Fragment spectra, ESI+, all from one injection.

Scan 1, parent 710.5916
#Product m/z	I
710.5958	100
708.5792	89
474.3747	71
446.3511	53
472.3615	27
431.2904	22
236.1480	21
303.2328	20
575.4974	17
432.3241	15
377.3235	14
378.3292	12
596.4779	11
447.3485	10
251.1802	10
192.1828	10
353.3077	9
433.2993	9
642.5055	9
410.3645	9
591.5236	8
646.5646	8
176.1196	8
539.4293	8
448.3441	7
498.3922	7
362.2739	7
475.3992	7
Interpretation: Best ion formula, uncertain: C42H80NO7+. Elutes at 705 s.

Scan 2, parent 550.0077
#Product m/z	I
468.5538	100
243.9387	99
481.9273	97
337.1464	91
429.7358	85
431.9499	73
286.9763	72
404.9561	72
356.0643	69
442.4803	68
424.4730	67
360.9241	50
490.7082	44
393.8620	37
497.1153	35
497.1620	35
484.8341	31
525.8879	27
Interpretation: Likely inorganic or metal-containing ion. Confidence 0.65. Elutes at 769 s.

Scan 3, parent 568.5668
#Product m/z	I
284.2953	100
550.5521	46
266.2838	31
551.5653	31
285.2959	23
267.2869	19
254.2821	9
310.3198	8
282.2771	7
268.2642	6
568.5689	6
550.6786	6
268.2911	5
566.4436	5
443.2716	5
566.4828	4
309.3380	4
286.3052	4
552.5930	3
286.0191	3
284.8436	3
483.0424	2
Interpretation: A weak lead: Cer 36:0;O2, C36H73NO3, [M+H]+. A better scan would help confirm this. Confidence 0.52. Elutes at 717 s.
Annotated peaks: 266.2838 C18H36N+ | 268.2642 C17H34NO+ | 284.2953 C18H38NO+ | 568.5689 C36H74NO3+ (precursor)

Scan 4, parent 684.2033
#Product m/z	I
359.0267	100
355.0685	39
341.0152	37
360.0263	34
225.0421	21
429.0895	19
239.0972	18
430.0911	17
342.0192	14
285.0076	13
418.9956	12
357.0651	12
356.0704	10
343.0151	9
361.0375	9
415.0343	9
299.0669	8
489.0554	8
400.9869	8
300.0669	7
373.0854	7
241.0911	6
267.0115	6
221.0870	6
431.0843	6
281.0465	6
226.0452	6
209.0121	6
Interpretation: Likely siloxane background ion. Confidence 0.95. Elutes at 706 s.

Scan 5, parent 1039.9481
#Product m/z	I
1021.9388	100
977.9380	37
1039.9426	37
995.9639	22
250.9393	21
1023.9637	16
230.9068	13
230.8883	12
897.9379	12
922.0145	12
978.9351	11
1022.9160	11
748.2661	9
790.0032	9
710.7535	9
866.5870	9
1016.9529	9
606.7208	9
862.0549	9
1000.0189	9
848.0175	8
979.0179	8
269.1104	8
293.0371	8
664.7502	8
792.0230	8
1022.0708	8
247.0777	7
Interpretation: A weak lead: SM 58:1;O2, C63H127N2O6P, [M+H]+. Elutes at 740 s.

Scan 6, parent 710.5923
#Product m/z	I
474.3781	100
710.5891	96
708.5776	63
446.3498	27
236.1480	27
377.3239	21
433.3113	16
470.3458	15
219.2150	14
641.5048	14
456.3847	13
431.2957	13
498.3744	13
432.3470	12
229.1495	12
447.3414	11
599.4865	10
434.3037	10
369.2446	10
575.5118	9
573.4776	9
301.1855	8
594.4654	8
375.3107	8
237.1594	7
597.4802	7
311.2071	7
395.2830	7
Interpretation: Ion formula C42H80NO7+; adduct and structure open. Elutes at 704 s.

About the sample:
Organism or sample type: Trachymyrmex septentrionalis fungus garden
MS platform: maXis
Extract: dichloromethane/methanol
Material: fungus garden
Method: C18 reversed phase, ESI, maXis Q-TOF
Title: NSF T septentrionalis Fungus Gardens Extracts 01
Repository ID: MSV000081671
